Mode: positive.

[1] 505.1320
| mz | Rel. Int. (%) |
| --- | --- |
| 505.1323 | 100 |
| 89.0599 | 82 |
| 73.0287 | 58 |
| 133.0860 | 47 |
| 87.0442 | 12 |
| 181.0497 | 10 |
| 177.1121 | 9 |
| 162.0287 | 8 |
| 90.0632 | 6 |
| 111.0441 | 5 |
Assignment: Tentatively COc1cc(OC2OC(COC(=O)c3cc(OC)c(O)c(OC)c3)C(O)C(O)C2O)ccc1O or a related isomer (C22H26O12, [M+Na]+). Likely class: Tannins. Estimated probability 0.51. RT 2.1 min.
Possible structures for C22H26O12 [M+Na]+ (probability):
  COc1cc(OC2OC(COC(=O)c3cc(OC)c(O)c(OC)c3)C(O)C(O)C2O)ccc1O (0.07)
  4-Hydroxy-2-methoxyphenol 1-O-(6-O-syringoyl)glucoside, COc1cc(O)ccc1OC1OC(COC(=O)c2cc(OC)c(O)c(OC)c2)C(O)C(O)C1O (0.05)
  not listed (0.88)
Fragment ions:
  505.1323: precursor
  181.0497: C9H9O4+
  177.1121: C8H17O4+
  162.0287: C7H7NaO3+•
  133.0860: C6H13O3+
  111.0441: C6H7O2+
  89.0599: C4H9O2+
  87.0442: C4H7O2+
  73.0287: C3H5O2+

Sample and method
Organism or sample type: Homo sapiens
Mass spectrometer: Q Exactive
Time: day 3
Material: feces
Extract: ethanol-water (9:1)
Method: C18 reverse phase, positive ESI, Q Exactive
